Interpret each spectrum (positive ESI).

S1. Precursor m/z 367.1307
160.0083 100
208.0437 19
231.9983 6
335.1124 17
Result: Tentatively COC(=O)C(NC(=O)Cc1ccccc1)C1NC(C(=O)O)C(C)(C)S1 (C17H22N2O5S, [M+H]+). This scan alone may not settle the call. RT = 3.8 min.
Candidates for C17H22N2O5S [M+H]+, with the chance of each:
COC(=O)C(NC(=O)Cc1ccccc1)C1NC(C(=O)O)C(C)(C)S1, p=67%
something else, p=33%

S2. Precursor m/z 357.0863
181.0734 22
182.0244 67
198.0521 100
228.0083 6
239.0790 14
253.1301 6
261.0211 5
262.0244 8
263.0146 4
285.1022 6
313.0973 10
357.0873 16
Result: [M+Na]+ of C16H18N2O4S; probably Penicillin G, CC1(C)SC2C(NC(=O)Cc3ccccc3)C(=O)N2C1C(=O)O or a near isomer. Class: Peptidomimetics. RT = 3.9 min.
Fragment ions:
181.0734 C10H10N2Na+
198.0521 C10H9NNaO2+
228.0083 C10H7NNaO2S+
239.0790 C12H12N2NaO2+
253.1301 C14H18N2NaO+
261.0211 C13H9O4S+ (loss of C3H9N2Na)
285.1022 C14H18N2NaOS+ (loss of C2O3)
313.0973 C15H18N2NaO2S+ (loss of CO2)
357.0873 C16H18N2NaO4S+ precursor
Candidates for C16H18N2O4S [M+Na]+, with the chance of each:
Penicillin G, CC1(C)SC2C(NC(=O)Cc3ccccc3)C(=O)N2C1C(=O)O, p=89%
something else, p=11%

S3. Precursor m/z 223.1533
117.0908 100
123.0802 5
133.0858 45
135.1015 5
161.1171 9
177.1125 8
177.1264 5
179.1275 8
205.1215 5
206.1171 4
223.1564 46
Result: Tentatively 3,6,9,12-Tetraoxatetradecan-1-ol, CCOCCOCCOCCOCCO (C10H22O5, [M+H]+). RT = 4.0 min.
Fragment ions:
117.0908 C6H13O2+
123.0802 C8H11O+
133.0858 C6H13O3+ (loss of C4H10O2)
135.1015 C6H15O3+ (loss of C4H8O2)
161.1171 C8H17O3+ (loss of C2H6O2)
177.1125 C8H17O4+ (loss of C2H6O)
179.1275 C8H19O4+ (loss of C2H4O)
223.1564 C10H23O5+ precursor
Candidates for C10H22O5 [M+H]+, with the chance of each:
3,6,9,12-Tetraoxatetradecan-1-ol, CCOCCOCCOCCOCCO, p=68%
something else, p=32%

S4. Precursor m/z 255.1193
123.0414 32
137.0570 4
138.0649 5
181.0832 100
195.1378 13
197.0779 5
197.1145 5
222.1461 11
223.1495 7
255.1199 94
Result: Ion formula probably C11H20NaO5+. RT = 4.1 min.
Fragment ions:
123.0414 C5H8NaO2+
137.0570 C6H10NaO2+
181.0832 C8H14NaO3+ (loss of C3H6O2)
197.0779 C8H14NaO4+ (loss of C3H6O)
197.1145 C9H18NaO3+ (loss of C2H2O2)
255.1199 C11H20NaO5+ precursor

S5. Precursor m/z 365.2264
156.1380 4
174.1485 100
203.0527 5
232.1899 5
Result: Low-mass fragments fit 174.1485 C9H20NO2+. Ranked ion formulas (unconfirmed): C16H33N2O7+, score 0.25. RT = 4.1 min

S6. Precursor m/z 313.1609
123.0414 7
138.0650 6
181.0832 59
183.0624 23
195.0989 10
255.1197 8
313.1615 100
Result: Ion C14H26NaO6+, likely [M+Na]+ of C14H26O6; structure open. RT = 4.1 min.
Fragment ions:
123.0414 C5H8NaO2+
181.0832 C8H14NaO3+
183.0624 C7H12NaO4+
195.0989 C9H16NaO3+
255.1197 C11H20NaO5+ (loss of C3H6O)
313.1615 C14H26NaO6+ precursor

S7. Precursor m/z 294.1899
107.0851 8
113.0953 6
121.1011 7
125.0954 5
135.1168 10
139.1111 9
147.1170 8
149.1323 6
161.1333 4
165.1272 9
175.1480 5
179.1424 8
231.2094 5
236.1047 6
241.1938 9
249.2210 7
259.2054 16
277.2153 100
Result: Low-mass fragments fit 165.1272 C11H17O+, 149.1323 C11H17+, 147.1170 C11H15+, 135.1168 C10H15+, 121.1011 C9H13+, 107.0851 C8H11+. RT = 4.3 min

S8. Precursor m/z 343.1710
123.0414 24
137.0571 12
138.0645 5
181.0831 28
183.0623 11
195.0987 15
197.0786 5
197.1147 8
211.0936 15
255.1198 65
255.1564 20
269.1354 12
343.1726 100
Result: Neutral losses: C6H10O4 to 197.1147. Ranked ion formulas (unconfirmed): C15H28NaO7+, score 0.49. RT = 4.4 min

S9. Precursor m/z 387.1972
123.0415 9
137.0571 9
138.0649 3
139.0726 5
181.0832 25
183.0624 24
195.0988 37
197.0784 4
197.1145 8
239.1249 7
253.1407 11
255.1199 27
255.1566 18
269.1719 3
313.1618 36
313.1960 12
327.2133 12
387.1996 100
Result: Ion C17H32NaO8+, likely [M+Na]+ of C17H32O8; structure open. RT = 4.5 min.
Fragment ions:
123.0415 C5H8NaO2+
137.0571 C6H10NaO2+
139.0726 C6H12NaO2+
181.0832 C8H14NaO3+
183.0624 C7H12NaO4+
195.0988 C9H16NaO3+
197.0784 C8H14NaO4+
197.1145 C9H18NaO3+
239.1249 C11H20NaO4+
253.1407 C12H22NaO4+
255.1199 C11H20NaO5+
255.1566 C12H24NaO4+
269.1719 C13H26NaO4+
313.1618 C14H26NaO6+ (loss of C3H6O2)
387.1996 C17H32NaO8+ precursor

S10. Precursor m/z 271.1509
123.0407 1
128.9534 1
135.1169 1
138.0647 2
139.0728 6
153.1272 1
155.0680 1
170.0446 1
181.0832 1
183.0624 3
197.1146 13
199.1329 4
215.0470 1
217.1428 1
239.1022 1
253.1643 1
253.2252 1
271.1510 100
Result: Low-mass fragments fit 135.1169 C10H15+. RT = 4.6 min

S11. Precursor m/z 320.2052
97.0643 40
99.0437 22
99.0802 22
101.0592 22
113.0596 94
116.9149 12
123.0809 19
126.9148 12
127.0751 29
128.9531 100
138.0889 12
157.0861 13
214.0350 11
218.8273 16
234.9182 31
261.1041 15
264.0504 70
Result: Low-mass fragments fit 157.0861 C8H13O3+, 127.0751 C7H11O2+, 123.0809 C8H11O+, 113.0596 C6H9O2+, 101.0592 C5H9O2+, 99.0802 C6H11O+, 99.0437 C5H7O2+, 97.0643 C6H9O+. RT = 4.7 min

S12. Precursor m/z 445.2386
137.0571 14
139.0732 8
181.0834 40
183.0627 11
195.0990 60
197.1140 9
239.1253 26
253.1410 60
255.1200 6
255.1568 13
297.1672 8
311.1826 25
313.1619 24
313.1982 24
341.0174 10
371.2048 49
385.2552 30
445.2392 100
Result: Ion formula probably C20H38NaO9+. RT = 4.9 min.
Fragment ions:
137.0571 C6H10NaO2+
139.0732 C6H12NaO2+
181.0834 C8H14NaO3+
183.0627 C7H12NaO4+
195.0990 C9H16NaO3+
197.1140 C9H18NaO3+
239.1253 C11H20NaO4+
253.1410 C12H22NaO4+
255.1200 C11H20NaO5+
255.1568 C12H24NaO4+
297.1672 C14H26NaO5+
311.1826 C15H28NaO5+
313.1619 C14H26NaO6+
313.1982 C15H30NaO5+
445.2392 C20H38NaO9+ precursor

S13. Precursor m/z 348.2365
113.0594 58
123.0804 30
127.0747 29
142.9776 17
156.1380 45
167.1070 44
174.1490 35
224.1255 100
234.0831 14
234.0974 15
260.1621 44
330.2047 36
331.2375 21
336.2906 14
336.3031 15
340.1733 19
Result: The ion is C17H34NO6+. This scan alone may not settle the call. RT = 4.9 min.
Fragment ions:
113.0594 C6H9O2+
123.0804 C8H11O+
127.0747 C7H11O2+
156.1380 C9H18NO+
167.1070 C10H15O2+
174.1490 C9H20NO2+
234.0974 C9H16NO6+

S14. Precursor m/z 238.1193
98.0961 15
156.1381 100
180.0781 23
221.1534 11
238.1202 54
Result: Low-mass fragments fit 156.1381 C9H18NO+, 98.0961 C6H12N+. Ranked ion formulas (unconfirmed): C9H21NO4P+, score 0.40. RT = 5.0 min

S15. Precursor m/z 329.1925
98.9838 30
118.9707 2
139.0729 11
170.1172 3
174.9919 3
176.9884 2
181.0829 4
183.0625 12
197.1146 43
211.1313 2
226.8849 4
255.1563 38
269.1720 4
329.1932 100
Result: Neutral losses: C2H4O2 to 269.1720. Low-mass fragments fit 170.1172 C9H16NO2+. RT = 5.1 min

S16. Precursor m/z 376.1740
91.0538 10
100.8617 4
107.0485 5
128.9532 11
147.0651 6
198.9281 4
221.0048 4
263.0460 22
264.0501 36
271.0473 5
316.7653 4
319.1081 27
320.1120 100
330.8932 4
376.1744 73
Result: Ion formula probably C20H26NO6+. This scan alone may not settle the call. RT = 5.2 min.
Fragment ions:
91.0538 C7H7+
107.0485 C7H7O+
147.0651 C6H11O4+
264.0501 C12H10NO6+
320.1120 C16H18NO6+ (loss of C4H8)
376.1744 C20H26NO6+ precursor

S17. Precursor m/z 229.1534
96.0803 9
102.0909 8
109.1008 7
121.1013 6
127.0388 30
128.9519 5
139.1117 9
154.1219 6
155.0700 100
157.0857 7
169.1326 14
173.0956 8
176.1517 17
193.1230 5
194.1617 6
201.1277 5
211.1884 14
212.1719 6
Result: The ion is C11H21N2O3+. This scan alone may not settle the call. RT = 5.2 min.
Fragment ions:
96.0803 C6H10N+
102.0909 C5H12NO+
109.1008 C8H13+
121.1013 C9H13+
127.0388 C6H7O3+
139.1117 C9H15O+ (loss of C2H6N2O2)
154.1219 C9H16NO+ (loss of C2H5NO2)
155.0700 C8H11O3+ (loss of C3H10N2)
157.0857 C8H13O3+ (loss of C3H8N2)
169.1326 C9H17N2O+ (loss of C2H4O2)

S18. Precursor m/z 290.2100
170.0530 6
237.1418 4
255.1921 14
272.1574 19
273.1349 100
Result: The ion is C18H28NO2+. This scan alone may not settle the call. Some main peaks are unassigned, so the spectrum may be mixed. RT = 5.3 min

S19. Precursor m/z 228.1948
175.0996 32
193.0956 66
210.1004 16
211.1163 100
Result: Ion formula probably C13H26NO2+. Some main peaks are unassigned, so the spectrum may be mixed. RT = 5.4 min

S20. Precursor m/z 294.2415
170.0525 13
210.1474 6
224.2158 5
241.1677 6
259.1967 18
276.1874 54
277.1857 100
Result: The ion is C18H32NO2+. This scan alone may not settle the call. Some main peaks are unassigned, so the spectrum may be mixed. RT = 5.4 min

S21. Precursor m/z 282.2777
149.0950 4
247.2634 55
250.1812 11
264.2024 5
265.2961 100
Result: Ion formula probably C18H36NO+. Some main peaks are unassigned, so the spectrum may be mixed. RT = 5.6 min

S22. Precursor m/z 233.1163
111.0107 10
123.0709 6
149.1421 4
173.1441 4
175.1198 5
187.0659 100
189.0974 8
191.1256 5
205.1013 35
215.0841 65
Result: The ion is C14H17O3+. This scan alone may not settle the call. Some main peaks are unassigned, so the spectrum may be mixed. RT = 5.7 min

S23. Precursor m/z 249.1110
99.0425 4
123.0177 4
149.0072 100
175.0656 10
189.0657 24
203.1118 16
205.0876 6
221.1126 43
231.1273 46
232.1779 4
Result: The ion is C14H17O4+. This scan alone may not settle the call. Some main peaks are unassigned, so the spectrum may be mixed. RT = 5.7 min

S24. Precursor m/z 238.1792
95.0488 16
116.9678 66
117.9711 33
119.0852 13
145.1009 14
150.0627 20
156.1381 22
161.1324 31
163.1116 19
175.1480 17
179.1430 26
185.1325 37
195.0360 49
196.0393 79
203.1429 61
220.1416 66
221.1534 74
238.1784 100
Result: The ion is C14H24NO2+. RT = 6.1 min.
Fragment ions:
95.0488 C6H7O+
119.0852 C9H11+
145.1009 C11H13+ (loss of C3H11NO2)
156.1381 C9H18NO+ (loss of C5H6O)
161.1324 C12H17+ (loss of C2H7NO2)
163.1116 C11H15O+ (loss of C3H9NO)
175.1480 C13H19+ (loss of CH5NO2)
179.1430 C12H19O+ (loss of C2H5NO)
185.1325 C14H17+ (loss of 2 H2O + NH3)
203.1429 C14H19O+ (loss of H2O + NH3)
221.1534 C14H21O2+ (loss of NH3)
238.1784 C14H24NO2+ precursor

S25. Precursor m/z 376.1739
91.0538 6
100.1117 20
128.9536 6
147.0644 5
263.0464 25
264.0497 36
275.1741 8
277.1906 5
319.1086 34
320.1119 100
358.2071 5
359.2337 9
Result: Ion formula probably C20H26NO6+. This scan alone may not settle the call. RT = 6.2 min.
Fragment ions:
91.0538 C7H7+
147.0644 C6H11O4+
264.0497 C12H10NO6+
320.1119 C16H18NO6+ (loss of C4H8)

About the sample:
Sample origin: Homo sapiens
MS platform: LTQ Orbitrap Velos
Preparation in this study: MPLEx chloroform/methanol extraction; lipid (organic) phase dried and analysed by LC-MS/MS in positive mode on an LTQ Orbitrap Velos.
Treatment: MERS-CoV expressing RFP infection
Time: 7 hours
Method: lipidomics, positive mode
Material: Calu-3 2B4 cells
Study: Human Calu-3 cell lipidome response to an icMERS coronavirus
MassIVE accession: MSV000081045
